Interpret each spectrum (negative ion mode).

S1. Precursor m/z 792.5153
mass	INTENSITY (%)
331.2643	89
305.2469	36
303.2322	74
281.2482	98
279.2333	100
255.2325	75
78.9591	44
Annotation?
Probably PE O-36:4, C41H76NO7P, as [M-H+HCOONa]-. Another ion of the same compound would help confirm this. Energy setting: 27.5.
Peak assignments: 78.9591 O3P-; 255.2325 C16H31O2-; 279.2333 C18H31O2-; 281.2482 C18H33O2-; 303.2322 C20H31O2-; 305.2469 C18H34NaO2-; 331.2643 C22H35O2-

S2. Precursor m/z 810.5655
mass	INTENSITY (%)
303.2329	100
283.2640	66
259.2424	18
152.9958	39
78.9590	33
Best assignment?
Probably PC O-36:5, C44H80NO7P, as [M+HCOO]-. Energy setting: 27.5.
Peak assignments: 78.9590 O3P-; 152.9958 C3H6O5P-; 259.2424 C19H31-; 283.2640 C18H35O2-; 303.2329 C20H31O2-

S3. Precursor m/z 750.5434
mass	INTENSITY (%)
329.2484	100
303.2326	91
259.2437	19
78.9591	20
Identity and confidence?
Ion C43H77NO7P-, likely [M-H]- of C43H78NO7P; structure open. Energy setting: 27.5.
Peak assignments: 78.9591 O3P-; 259.2437 C19H31-; 303.2326 C20H31O2-; 329.2484 C22H33O2-

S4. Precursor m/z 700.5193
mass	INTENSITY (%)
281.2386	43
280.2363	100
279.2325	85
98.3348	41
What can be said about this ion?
Ion formula probably C39H73NO7P-. What was isolated is the M+2 isotope of that ion. Energy setting: 27.5.

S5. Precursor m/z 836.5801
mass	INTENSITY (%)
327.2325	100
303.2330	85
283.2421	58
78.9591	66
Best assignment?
Ion formula probably C47H83NO9P-. Class: Glycerophospholipids. Energy setting: 27.5.
Peak assignments: 78.9591 O3P-; 283.2421 C21H31-; 303.2330 C20H31O2-; 327.2325 C22H31O2-

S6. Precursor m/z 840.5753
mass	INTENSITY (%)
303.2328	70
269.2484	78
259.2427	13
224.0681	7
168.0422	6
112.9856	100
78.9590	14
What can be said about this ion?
The ion is C46H83NO10P-. Energy setting: 27.5.
Peak assignments: 78.9590 O3P-; 168.0422 C4H11NO4P-; 259.2427 C19H31-; 269.2484 C17H33O2-; 303.2328 C20H31O2-

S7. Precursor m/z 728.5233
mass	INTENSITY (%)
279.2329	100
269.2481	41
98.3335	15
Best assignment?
Ion C40H75NO8P-, likely [M-H]- of C40H76NO8P; structure open. Class: Glycerophospholipids. Energy setting: 27.5.
Peak assignments: 269.2481 C17H33O2-; 279.2329 C18H31O2-

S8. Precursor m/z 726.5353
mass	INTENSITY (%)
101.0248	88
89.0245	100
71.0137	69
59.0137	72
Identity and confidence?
A weak lead: PE O-36:4, C41H76NO7P, [M-H]-. What was isolated is the M+2 isotope of that ion. Energy setting: 27.5.
